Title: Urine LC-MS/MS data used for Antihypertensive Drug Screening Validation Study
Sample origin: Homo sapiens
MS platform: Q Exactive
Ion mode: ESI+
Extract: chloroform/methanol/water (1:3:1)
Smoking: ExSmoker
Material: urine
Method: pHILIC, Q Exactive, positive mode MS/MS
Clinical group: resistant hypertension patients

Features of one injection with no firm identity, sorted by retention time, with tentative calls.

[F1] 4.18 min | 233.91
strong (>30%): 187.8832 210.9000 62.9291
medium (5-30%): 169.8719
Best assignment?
Reads as inorganic or metal-containing ion. Confidence 0.80.

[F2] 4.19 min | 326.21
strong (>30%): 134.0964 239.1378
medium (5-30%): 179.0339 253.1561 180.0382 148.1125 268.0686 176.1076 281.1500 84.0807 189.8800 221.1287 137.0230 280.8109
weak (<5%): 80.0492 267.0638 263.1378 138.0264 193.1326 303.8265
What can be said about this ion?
Low-mass fragments fit 134.0964 C9H12N+, 84.0807 C5H10N+.

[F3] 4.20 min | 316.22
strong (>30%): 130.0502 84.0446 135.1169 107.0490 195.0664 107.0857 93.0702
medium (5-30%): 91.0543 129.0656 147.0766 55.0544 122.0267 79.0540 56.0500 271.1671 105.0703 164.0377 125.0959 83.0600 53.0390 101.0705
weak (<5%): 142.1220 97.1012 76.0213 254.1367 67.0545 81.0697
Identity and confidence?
Low-mass fragments fit 107.0857 C8H11+, 107.0490 C7H7O+, 105.0703 C8H9+, 101.0705 C4H9N2O+, 93.0702 C7H9+, 91.0543 C7H7+, 84.0446 C4H6NO+, 83.0600 C4H7N2+, 79.0540 C6H7+, 55.0544 C4H7+, 53.0390 C4H5+.

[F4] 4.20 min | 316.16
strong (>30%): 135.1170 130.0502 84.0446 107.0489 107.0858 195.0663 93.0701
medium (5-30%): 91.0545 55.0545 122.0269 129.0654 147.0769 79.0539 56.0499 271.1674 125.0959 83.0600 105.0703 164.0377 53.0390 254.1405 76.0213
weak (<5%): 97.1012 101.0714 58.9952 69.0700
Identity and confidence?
Low-mass fragments fit 130.0502 C5H8NO3+, 129.0654 C5H9N2O2+, 107.0858 C8H11+, 107.0489 C7H7O+, 105.0703 C8H9+, 93.0701 C7H9+, 91.0545 C7H7+, 84.0446 C4H6NO+, 83.0600 C4H7N2+, 79.0539 C6H7+, 56.0499 C3H6N+, 55.0545 C4H7+, 53.0390 C4H5+.

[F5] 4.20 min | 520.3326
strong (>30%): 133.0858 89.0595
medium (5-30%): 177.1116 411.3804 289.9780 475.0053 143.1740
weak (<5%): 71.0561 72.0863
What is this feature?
Low-mass fragments fit 133.0858 C6H13O3+, 89.0595 C4H9O2+.

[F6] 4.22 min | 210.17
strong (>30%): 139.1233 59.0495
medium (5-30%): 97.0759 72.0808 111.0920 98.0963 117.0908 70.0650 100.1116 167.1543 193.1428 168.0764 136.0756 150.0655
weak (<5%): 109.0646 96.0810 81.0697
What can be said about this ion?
Low-mass fragments fit 167.1543 C10H19N2+, 139.1233 C8H15N2+, 111.0920 C6H11N2+, 97.0759 C5H9N2+.

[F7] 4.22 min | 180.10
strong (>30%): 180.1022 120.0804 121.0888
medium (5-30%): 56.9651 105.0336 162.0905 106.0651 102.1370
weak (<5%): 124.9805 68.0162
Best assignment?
Low-mass fragments fit 120.0804 C8H10N+, 106.0651 C7H8N+.

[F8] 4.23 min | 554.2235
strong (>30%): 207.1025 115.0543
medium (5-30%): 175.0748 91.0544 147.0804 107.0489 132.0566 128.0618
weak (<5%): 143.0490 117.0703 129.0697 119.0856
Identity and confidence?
Low-mass fragments fit 115.0543 C9H7+, 107.0489 C7H7O+, 91.0544 C7H7+.

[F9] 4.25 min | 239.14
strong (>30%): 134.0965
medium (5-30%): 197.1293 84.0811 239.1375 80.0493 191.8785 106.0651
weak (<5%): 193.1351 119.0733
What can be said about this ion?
Low-mass fragments fit 134.0965 C9H12N+, 106.0651 C7H8N+, 84.0811 C5H10N+, 80.0493 C5H6N+.

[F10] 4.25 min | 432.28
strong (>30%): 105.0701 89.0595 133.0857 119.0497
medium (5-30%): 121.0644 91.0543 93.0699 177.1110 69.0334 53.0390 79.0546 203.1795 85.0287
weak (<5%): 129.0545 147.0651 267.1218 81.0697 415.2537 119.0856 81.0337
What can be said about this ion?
Low-mass fragments fit 133.0857 C6H13O3+, 121.0644 C8H9O+, 105.0701 C8H9+, 93.0699 C7H9+, 91.0543 C7H7+, 89.0595 C4H9O2+, 85.0287 C4H5O2+, 79.0546 C6H7+, 69.0334 C4H5O+, 53.0390 C4H5+.

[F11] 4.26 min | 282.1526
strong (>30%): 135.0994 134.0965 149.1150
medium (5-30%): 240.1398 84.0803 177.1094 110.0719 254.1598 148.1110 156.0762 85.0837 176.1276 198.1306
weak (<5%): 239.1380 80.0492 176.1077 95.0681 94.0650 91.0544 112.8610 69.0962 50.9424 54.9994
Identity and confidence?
Ion formula probably C14H21N2O4+. The selected precursor is its M+1 isotope peak.

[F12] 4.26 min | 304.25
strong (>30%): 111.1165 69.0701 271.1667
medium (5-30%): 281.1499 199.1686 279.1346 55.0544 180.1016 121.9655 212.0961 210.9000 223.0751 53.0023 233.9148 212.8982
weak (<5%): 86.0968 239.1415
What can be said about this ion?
Low-mass fragments fit 111.1165 C8H15+, 69.0701 C5H9+, 55.0544 C4H7+.

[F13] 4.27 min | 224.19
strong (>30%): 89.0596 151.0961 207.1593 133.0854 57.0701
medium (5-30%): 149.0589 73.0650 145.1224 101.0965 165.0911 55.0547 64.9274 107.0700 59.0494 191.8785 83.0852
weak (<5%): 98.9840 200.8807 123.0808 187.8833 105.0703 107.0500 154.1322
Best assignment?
Unknown.

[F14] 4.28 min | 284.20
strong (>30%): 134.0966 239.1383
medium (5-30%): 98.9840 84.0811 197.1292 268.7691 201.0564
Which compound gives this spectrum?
Low-mass fragments fit 134.0966 C9H12N+, 84.0811 C5H10N+.

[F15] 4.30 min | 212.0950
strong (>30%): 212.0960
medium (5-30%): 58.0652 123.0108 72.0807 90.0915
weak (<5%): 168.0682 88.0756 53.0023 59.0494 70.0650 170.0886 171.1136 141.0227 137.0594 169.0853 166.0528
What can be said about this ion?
Low-mass fragments fit 90.0915 C4H12NO+, 88.0756 C4H10NO+, 72.0807 C4H10N+, 70.0650 C4H8N+, 59.0494 C3H7O+, 58.0652 C3H8N+.

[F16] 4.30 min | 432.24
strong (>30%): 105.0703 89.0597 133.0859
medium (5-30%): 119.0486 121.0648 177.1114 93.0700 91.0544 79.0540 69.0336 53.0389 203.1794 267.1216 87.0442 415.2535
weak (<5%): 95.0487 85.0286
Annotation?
Low-mass fragments fit 133.0859 C6H13O3+, 121.0648 C8H9O+, 119.0486 C8H7O+, 93.0700 C7H9+, 91.0544 C7H7+, 89.0597 C4H9O2+, 87.0442 C4H7O2+, 79.0540 C6H7+, 69.0336 C4H5O+, 53.0389 C4H5+.

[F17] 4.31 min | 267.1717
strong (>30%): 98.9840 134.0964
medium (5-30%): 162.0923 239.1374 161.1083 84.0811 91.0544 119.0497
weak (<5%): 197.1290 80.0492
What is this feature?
Low-mass fragments fit 134.0964 C9H12N+, 91.0544 C7H7+, 84.0811 C5H10N+.

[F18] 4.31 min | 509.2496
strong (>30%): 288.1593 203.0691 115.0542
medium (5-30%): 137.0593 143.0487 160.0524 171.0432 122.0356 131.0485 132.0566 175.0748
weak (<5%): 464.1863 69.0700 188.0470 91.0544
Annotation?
Low-mass fragments fit 143.0487 C10H7O+, 115.0542 C9H7+.

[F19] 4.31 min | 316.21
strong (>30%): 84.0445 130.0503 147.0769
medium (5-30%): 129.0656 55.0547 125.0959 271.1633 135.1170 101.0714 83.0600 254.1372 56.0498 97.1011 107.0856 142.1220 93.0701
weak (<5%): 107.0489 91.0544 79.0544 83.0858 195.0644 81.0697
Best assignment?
Low-mass fragments fit 135.1170 C10H15+, 125.0959 C8H13O+, 107.0856 C8H11+, 97.1011 C7H13+, 93.0701 C7H9+, 84.0445 C4H6NO+, 83.0600 C4H7N2+, 56.0498 C3H6N+.
